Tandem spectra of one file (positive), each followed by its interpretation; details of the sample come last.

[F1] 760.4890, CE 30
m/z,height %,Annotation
86.0965,15,C5H12N+
109.1020,8,C8H13+
119.0859,7,C9H11+
146.9811,37,C2H5NaO4P+
184.0733,100,
252.8918,6,
290.9123,6,
347.2602,6,
555.4460,12,
562.8666,7,
577.4243,63,C38H57O4+
578.4226,8,
614.4055,7,
619.4929,11,
701.4167,19,
760.4991,8,
ID: Ion formula probably C41H72NNaO8P+. Class: Glycerophospholipids. This ion alone may not settle the call. The spectrum may be mixed. Retention 6.3 min.

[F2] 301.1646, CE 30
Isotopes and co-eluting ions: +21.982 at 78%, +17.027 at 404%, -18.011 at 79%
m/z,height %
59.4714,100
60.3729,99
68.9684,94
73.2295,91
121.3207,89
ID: Ion formula probably C15H25O6+. This ion alone may not settle the call. Some main peaks are unassigned, so the spectrum may be mixed. Retention 6.3 min.

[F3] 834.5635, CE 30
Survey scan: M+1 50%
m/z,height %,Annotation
184.0732,100,C5H15NO4P+
834.5667,4,C47H81NO9P+ precursor
ID: Ion formula probably C47H81NO9P+. Retention 6.4 min.

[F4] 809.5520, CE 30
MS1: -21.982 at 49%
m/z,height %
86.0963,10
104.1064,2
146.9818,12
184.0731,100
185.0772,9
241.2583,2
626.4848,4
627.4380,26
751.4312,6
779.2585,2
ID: Ion formula probably C45H79NO9P+. Retention 6.4 min.

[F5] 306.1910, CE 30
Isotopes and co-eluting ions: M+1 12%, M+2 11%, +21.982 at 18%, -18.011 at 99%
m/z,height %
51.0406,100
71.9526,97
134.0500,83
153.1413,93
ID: The ion is C14H28NO6+. A better scan would help confirm this. Some main peaks are unassigned, so the spectrum may be mixed. Retention 6.4 min.

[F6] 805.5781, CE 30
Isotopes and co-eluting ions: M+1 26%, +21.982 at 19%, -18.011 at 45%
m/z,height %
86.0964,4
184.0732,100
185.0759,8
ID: Tentatively the lipid PS 37:1 (C43H82NO10P, [M+H]+). What was isolated is the M+1 isotope of that ion. Retention 6.4 min.

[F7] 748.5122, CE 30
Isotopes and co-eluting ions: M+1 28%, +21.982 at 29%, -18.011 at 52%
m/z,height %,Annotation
86.0964,11,C5H12N+
93.0694,13,C7H9+
146.9810,17,
147.0581,11,
163.1475,12,C12H19+
184.0734,100,C5H15NO4P+
184.9023,10,
335.2583,16,C21H35O3+
386.7654,10,
573.4840,16,
619.4719,18,C37H66NO4P+•
ID: Tentatively the lipid PS 33:1 (C39H74NO10P, [M+H]+). Retention 6.4 min.

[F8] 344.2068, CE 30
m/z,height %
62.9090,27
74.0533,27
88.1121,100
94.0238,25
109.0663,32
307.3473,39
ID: Ion formula probably C17H30NO6+. This ion alone may not settle the call. The spectrum may be mixed. Retention 6.4 min.

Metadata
Sample origin: Caenorhabditis elegans
Instrument: Thermo Orbitrap ID-X Tribrid
Method: positive mode lipidomics, C18
Medium: NGM plates with OP50, 51 mM NaCl
Time: day 1 adult
Material: whole worms (day 1 adults)
Genotype: wild type
Sample metadata: sample source: C.Elegans tissue
Study: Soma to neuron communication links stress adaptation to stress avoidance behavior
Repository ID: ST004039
